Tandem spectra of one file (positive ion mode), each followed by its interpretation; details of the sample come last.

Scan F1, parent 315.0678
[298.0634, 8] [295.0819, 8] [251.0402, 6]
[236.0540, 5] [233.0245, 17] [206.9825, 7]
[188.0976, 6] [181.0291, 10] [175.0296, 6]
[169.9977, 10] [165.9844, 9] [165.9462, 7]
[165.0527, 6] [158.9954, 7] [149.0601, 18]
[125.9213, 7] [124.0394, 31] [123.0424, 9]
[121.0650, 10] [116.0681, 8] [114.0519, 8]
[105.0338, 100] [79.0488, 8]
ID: Tentative formulas, best first: C12H16ClN4O2S+ (88% of fragment height). Observed at 0.4 min.

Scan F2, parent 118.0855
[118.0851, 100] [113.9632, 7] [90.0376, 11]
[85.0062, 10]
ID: Best ion formula, uncertain: C5H12NO2+. Observed at 0.7 min.

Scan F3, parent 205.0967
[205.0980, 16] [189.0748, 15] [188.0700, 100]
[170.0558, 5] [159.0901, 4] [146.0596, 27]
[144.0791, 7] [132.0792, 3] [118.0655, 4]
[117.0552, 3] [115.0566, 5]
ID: [M+H]+ of C11H12N2O2, probably Tryptophan, NC(Cc1c[nH]c2ccccc12)C(=O)O. Likely class: Indoles and derivatives. Estimated probability 0.84. Observed at 1.3 min.
Structure candidates for C11H12N2O2 [M+H]+, most likely first: Tryptophan, NC(Cc1c[nH]c2ccccc12)C(=O)O (0.84); other (0.16)
Annotated peaks: 205.0980: C11H13N2O2+ (precursor); 188.0700: C11H10NO2+; 146.0596: C9H8NO+; 144.0791: C10H10N+; 118.0655: C8H8N+

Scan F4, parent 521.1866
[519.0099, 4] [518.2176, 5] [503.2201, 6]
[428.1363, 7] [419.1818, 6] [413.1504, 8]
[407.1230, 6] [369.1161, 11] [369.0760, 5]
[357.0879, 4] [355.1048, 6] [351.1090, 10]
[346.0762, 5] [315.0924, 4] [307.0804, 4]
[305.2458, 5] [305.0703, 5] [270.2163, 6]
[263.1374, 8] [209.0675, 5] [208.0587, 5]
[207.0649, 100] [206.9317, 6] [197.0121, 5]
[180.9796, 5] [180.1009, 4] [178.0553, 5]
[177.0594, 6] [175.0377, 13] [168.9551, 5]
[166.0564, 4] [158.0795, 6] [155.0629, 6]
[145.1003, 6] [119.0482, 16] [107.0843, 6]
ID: Best ion formula, uncertain: C22H33O14+. Estimated probability 0.89. Observed at 1.8 min.
Annotated peaks: 369.1161: C17H21O9+; 315.0924: C10H19O11+; 305.0703: C8H17O12+; 207.0649: C11H11O4+; 175.0377: C10H7O3+; 145.1003: C11H13+; 119.0482: C8H7O+; 107.0843: C8H11+

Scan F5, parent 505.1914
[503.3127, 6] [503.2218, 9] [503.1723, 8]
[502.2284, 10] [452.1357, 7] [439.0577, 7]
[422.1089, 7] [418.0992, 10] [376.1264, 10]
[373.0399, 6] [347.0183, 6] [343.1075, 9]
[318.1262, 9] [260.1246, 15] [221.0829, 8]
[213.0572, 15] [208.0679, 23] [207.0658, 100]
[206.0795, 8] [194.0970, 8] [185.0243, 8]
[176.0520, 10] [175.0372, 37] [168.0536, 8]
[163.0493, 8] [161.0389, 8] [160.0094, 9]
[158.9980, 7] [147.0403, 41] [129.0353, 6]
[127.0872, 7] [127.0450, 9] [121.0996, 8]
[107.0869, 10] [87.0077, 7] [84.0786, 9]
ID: Low-mass fragments fit 127.0872 C6H11N2O+, 87.0077 C3H3O3+. Observed at 2.0 min.

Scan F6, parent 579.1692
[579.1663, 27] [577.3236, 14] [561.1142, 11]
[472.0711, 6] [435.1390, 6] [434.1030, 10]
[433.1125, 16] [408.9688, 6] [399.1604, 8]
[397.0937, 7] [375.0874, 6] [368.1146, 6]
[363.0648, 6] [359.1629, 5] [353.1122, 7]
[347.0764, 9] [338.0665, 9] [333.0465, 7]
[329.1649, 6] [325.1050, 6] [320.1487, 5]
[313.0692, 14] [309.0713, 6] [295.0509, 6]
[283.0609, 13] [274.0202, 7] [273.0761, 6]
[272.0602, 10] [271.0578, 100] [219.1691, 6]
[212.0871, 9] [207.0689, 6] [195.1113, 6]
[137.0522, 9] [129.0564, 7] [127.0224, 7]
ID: C27H31O14+; most likely C27H30O14 as [M+H]+. No structure assigned. Likely class: Flavonoids. Estimated probability 0.79. Observed at 2.2 min.
Structure candidates for C27H30O14 [M+H]+, most likely first: Isorhoifolin, CC1OC(OCC2OC(Oc3cc(O)c4c(=O)cc(-c5ccc(O)cc5)oc4c3)C(O)C(O)C2O)C(O)C(O)C1O (0.13); other (0.87)
Annotated peaks: 579.1663: C27H31O14+ (precursor); 435.1390: C25H23O7+; 433.1125: C21H21O10+; 359.1629: C24H23O3+; 347.0764: C17H15O8+; 333.0465: C12H13O11+; 325.1050: C19H17O5+; 313.0692: C17H13O6+; 283.0609: C16H11O5+; 273.0761: C15H13O5+; 271.0578: C15H11O5+; 127.0224: C2H7O6+

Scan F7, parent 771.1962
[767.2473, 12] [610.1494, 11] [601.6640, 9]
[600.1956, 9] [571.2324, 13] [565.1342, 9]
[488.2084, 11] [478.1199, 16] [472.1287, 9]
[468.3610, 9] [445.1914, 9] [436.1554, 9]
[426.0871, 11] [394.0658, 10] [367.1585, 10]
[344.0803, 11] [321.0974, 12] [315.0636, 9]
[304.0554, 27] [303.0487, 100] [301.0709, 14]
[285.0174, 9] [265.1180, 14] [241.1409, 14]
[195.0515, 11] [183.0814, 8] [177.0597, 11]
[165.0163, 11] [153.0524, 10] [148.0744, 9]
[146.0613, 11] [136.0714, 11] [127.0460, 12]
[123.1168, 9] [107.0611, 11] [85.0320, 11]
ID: Best ion formula, uncertain: C33H39O21+. Estimated probability 0.80. Observed at 2.2 min.
Annotated peaks: 565.1342: C22H29O17+; 367.1585: C15H27O10+; 321.0974: C16H17O7+; 315.0636: C20H11O4+; 303.0487: C15H11O7+; 301.0709: C16H13O6+; 241.1409: C13H21O4+; 183.0814: C13H11O+; 123.1168: C9H15+

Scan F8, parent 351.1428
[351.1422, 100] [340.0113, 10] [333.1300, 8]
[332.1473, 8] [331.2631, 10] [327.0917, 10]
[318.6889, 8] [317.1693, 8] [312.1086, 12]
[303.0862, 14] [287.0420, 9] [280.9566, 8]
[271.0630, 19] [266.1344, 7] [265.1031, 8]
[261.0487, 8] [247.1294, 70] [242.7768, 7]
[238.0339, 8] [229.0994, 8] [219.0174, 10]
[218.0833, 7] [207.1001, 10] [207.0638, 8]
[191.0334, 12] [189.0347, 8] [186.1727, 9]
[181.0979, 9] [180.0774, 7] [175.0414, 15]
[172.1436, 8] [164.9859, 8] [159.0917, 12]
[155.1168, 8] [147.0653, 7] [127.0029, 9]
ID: Precursor loses H2O to 333.1300. Low-mass fragments fit 127.0029 C5H3O4+. Observed at 2.6 min.

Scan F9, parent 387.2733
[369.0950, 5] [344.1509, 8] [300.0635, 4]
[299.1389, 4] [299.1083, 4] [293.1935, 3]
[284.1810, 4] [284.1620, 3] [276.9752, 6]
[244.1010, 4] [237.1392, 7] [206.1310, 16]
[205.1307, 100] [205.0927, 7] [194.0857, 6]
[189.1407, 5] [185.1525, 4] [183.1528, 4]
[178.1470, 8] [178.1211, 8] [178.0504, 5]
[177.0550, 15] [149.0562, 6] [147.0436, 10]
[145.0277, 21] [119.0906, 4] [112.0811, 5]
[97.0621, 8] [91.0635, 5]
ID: Best ion formula, uncertain: C20H36N4NaO2+. This scan alone may not settle the call. Estimated probability 0.76. Observed at 2.9 min.
Annotated peaks: 205.1307: C10H18N2NaO+; 205.0927: C9H14N2NaO2+; 185.1525: C11H21O2+; 149.0562: C7H10NaO2+; 147.0436: C9H7O2+; 145.0277: C9H5O2+; 97.0621: C4H10NaO+

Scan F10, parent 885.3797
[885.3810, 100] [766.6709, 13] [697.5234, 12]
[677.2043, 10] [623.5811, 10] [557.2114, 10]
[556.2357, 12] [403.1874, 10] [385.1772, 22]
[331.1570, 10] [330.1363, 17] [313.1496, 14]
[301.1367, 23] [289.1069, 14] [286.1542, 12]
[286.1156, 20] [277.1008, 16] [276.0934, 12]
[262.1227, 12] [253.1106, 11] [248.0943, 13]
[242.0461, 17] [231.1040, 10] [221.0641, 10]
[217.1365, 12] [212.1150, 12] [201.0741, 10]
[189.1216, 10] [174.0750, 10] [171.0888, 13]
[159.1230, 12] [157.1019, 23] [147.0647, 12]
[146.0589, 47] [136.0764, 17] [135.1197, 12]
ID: Low-mass fragments fit 157.1019 C12H13+, 136.0764 C8H10NO+. Observed at 3.4 min.

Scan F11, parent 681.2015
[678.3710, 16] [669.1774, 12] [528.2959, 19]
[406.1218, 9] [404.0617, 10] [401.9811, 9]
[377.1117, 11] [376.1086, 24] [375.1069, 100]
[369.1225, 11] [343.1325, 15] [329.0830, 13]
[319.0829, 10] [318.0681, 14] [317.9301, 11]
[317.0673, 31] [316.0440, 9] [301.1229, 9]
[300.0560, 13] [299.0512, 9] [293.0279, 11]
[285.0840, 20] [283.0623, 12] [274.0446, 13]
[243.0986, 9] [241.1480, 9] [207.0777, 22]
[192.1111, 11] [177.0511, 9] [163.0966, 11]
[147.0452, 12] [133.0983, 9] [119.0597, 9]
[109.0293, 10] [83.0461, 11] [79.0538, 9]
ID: Best ion formula, uncertain: C31H37O17+. This scan alone may not settle the call. Estimated probability 0.73. Observed at 3.4 min.
Annotated peaks: 375.1069: C19H19O8+; 343.1325: C23H19O3+; 329.0830: C14H17O9+; 319.0829: C16H15O7+; 317.0673: C16H13O7+; 301.1229: C21H17O2+; 293.0279: C13H9O8+; 163.0966: C7H15O4+; 109.0293: C6H5O2+; 79.0538: C6H7+

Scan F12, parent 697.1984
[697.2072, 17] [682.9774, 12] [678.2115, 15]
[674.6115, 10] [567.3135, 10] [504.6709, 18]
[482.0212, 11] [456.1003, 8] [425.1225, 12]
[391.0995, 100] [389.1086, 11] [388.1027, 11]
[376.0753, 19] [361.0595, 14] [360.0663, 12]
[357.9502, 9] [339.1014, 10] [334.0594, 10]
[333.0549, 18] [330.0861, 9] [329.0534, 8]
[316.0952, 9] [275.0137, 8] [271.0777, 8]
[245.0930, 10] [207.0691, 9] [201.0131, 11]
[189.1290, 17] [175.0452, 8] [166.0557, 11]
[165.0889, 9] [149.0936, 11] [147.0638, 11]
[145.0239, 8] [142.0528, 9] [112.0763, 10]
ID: Best ion formula, uncertain: C31H37O18+. Estimated probability 0.79. Observed at 3.8 min.
Structure candidates for C31H36O18 [M+H]+, most likely first: COc1cc(-c2oc3c(OC)c(O)c(OC)c(OC)c3c(=O)c2OC2OC(COC(=O)CC(C)(O)CC(=O)O)C(O)C(O)C2O)ccc1O (0.14); other (0.86)
Annotated peaks: 425.1225: C23H21O8+; 391.0995: C19H19O9+; 389.1086: C16H21O11+; 361.0595: C10H17O14+; 339.1014: C23H15O3+; 147.0638: C6H11O4+

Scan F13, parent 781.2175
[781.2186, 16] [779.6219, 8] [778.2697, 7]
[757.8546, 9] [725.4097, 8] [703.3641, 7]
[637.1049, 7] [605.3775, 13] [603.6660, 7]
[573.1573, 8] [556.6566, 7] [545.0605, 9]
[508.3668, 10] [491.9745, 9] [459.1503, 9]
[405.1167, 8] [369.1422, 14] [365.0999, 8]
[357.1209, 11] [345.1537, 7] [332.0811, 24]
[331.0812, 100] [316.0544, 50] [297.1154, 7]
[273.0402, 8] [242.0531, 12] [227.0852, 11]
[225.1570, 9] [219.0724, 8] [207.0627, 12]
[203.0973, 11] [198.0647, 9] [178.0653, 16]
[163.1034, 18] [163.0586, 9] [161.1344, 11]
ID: Best ion formula, uncertain: C35H41O20+. This scan alone may not settle the call. Estimated probability 0.80. Observed at 3.8 min.
Annotated peaks: 781.2186: C35H41O20+ (precursor); 637.1049: C27H25O18+; 573.1573: C28H29O13+; 545.0605: C17H21O20+; 459.1503: C20H27O12+; 405.1167: C20H21O9+; 365.0999: C21H17O6+; 345.1537: C16H25O8+; 331.0812: C17H15O7+; 297.1154: C11H21O9+; 273.0402: C14H9O6+; 227.0852: C18H11+; 163.0586: C6H11O5+

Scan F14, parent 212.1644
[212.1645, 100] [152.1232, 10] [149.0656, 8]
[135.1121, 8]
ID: Best ion formula, uncertain: C12H22NO2+. Observed at 3.9 min.

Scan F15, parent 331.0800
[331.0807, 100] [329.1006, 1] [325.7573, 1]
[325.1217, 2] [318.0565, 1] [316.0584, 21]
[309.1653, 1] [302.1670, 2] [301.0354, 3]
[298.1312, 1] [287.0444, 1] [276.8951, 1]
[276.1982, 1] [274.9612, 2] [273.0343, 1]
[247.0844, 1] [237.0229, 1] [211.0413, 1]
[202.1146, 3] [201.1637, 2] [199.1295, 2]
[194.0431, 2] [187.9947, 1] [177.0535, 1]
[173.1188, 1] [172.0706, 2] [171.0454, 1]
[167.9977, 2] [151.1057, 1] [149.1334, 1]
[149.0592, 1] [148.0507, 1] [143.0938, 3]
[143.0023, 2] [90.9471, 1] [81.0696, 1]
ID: Best ion formula, uncertain: C17H15O7+. Likely class: Flavonoids. Estimated probability 0.86. Observed at 4.2 min.
Annotated peaks: 331.0807: C17H15O7+ (precursor); 301.0354: C15H9O7+; 177.0535: C10H9O3+; 149.0592: C9H9O2+; 81.0696: C6H9+

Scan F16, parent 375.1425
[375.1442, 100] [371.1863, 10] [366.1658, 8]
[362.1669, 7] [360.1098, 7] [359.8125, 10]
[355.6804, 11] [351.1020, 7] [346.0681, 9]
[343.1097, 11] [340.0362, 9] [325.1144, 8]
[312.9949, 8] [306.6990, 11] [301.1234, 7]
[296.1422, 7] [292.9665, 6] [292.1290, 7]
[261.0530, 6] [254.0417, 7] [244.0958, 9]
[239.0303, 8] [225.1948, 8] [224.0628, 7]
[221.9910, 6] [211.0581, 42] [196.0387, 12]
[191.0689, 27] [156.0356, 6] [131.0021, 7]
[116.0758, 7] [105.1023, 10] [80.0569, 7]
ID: Best ion formula, uncertain: C20H23O7+. Observed at 4.2 min.

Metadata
Organism: Citrus sinensis
Instrument: maXis 4G
Preparation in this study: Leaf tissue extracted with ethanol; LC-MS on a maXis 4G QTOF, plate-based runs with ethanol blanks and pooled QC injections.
Strain: Valencia orange
Extract: ethanol
Material: leaf
Dataset: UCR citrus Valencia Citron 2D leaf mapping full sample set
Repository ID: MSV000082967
